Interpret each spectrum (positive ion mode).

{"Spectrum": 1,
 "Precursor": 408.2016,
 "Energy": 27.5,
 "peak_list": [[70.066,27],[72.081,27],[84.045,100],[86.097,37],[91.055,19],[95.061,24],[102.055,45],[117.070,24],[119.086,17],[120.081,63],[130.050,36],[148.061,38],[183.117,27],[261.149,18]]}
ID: Ion C21H30NO7+, likely [M+H]+ of C21H29NO7; structure open.
Fragment ions: 261.149 = C16H21O3+; 183.117 = C14H15+; 148.061 = C5H10NO4+; 130.050 = C5H8NO3+; 120.081 = C8H10N+; 119.086 = C9H11+; 117.070 = C9H9+; 102.055 = C4H8NO2+; 91.055 = C7H7+; 86.097 = C5H12N+; 84.045 = C4H6NO+; 72.081 = C4H10N+; 70.066 = C4H8N+

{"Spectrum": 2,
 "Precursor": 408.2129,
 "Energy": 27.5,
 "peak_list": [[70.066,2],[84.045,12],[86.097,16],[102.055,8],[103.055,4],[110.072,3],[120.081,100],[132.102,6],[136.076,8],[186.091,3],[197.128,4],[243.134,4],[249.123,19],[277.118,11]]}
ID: Tentatively Glu-Ile-Phe, CCC(C)C(NC(=O)C(N)CCC(=O)O)C(=O)NC(Cc1ccccc1)C(=O)O or a related isomer (C20H29N3O6, [M+H]+).
Fragment ions: 197.128 = C10H17N2O2+; 136.076 = C8H10NO+; 132.102 = C6H14NO2+; 120.081 = C8H10N+; 103.055 = C8H7+; 102.055 = C4H8NO2+; 86.097 = C5H12N+; 84.045 = C4H6NO+
Possible structures for C20H29N3O6 [M+H]+ (probability): Glu-Phe-Ile, CCC(C)C(NC(=O)C(Cc1ccccc1)NC(=O)C(N)CCC(=O)O)C(=O)O: 10%; Glu-Ile-Phe, CCC(C)C(NC(=O)C(N)CCC(=O)O)C(=O)NC(Cc1ccccc1)C(=O)O: 7%; none of these: 83%

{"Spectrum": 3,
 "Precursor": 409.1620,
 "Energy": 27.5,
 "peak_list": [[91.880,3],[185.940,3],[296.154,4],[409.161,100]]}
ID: Ion formula probably C22H26NaO6+.

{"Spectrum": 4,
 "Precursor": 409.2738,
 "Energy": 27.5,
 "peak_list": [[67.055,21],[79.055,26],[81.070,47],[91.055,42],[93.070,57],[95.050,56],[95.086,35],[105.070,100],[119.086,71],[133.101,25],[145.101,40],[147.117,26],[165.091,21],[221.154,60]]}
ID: Ion C27H37O3+, likely [M+H]+ of C27H36O3; structure open.
Fragment ions: 221.154 = C14H21O2+; 165.091 = C10H13O2+; 147.117 = C11H15+; 145.101 = C11H13+; 133.101 = C10H13+; 119.086 = C9H11+; 105.070 = C8H9+; 95.086 = C7H11+; 95.050 = C6H7O+; 93.070 = C7H9+; 91.055 = C7H7+; 81.070 = C6H9+; 79.055 = C6H7+; 67.055 = C5H7+
Possible structures for C27H36O3 [M+H]+ (probability): Apo-10'-violaxanthal, CC(C=CC=O)=CC=CC=C(C)C=CC=C(C)C=CC12OC1(C)CC(O)CC2(C)C: 22%; CC(C=CC=O)=CC=CC=C(C)C=CC=C(C)C1C=C2C(C)(C)CC(O)CC2(C)O1 (in silico): 5%; CC(=O)CCCC(C)(C)C(=O)C=CC(C)=CC=CC(C)=CC=CC=C(C)C=CC=O: 3%; none of these: 70%

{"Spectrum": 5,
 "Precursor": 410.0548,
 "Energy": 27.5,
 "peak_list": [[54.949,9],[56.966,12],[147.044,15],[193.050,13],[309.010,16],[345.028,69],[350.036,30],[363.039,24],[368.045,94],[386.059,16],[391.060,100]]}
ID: Mass differences fit C2H2O to 368.045, C2H4O2 to 350.036.

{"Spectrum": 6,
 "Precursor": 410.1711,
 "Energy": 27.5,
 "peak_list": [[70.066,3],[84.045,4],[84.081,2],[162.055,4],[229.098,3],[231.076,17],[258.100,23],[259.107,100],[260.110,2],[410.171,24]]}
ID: Ion C22H24N3O5+, likely [M+H]+ of C22H23N3O5; structure open.
Fragment ions: 410.171 = precursor; 259.107 = C14H15N2O3+; 258.100 = C14H14N2O3+•; 231.076 = C12H11N2O3+

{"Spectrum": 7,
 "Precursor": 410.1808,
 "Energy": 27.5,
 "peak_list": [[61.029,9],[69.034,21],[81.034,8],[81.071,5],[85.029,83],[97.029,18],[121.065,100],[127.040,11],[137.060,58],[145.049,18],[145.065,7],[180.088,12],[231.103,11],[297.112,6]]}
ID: Tentatively Dihydroresveratrol 3-O-glucoside, OCC1OC(Oc2cc(O)cc(CCc3ccc(O)cc3)c2)C(O)C(O)C1O or a related isomer (C20H24O8, [M+NH4]+). Likely class: Stilbenes.
Fragment ions: 297.112 = C18H17O4+; 231.103 = C14H15O3+; 180.088 = C6H14NO5+; 145.065 = C10H9O+; 145.049 = C6H9O4+; 137.060 = C8H9O2+; 127.040 = C6H7O3+; 121.065 = C8H9O+; 97.029 = C5H5O2+; 85.029 = C4H5O2+; 81.071 = C6H9+; 81.034 = C5H5O+; 69.034 = C4H5O+; 61.029 = C2H5O2+
Possible structures for C20H24O8 [M+NH4]+ (probability): OCC1OC(Oc2ccc(CCc3cc(O)cc(O)c3)cc2)C(O)C(O)C1O: 18%; Dihydroresveratrol 3-O-glucoside, OCC1OC(Oc2cc(O)cc(CCc3ccc(O)cc3)c2)C(O)C(O)C1O: 15%; none of these: 67%

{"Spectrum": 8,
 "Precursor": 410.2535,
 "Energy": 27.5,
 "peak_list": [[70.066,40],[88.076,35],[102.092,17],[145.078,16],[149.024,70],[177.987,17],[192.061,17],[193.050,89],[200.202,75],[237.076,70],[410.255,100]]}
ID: Ion C22H36NO6+, likely [M+H]+ of C22H35NO6; structure open.
Fragment ions: 410.255 = precursor; 237.076 = C12H13O5+; 200.202 = C12H26NO+; 193.050 = C10H9O4+; 149.024 = C8H5O3+; 102.092 = C5H12NO+; 88.076 = C4H10NO+; 70.066 = C4H8N+
Possible structures for C22H35NO6 [M+H]+ (probability): CCCCCCCCN(CCO)CCOC(=O)c1ccc(C(=O)OCCO)cc1 (in silico): 16%; none of these: 84%

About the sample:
Study organism: Marchantia polymorpha
Acquired on: Q Exactive
Dataset: Reference metabolome of Marchantia polymorpha, several tissues, redundant spectra removed
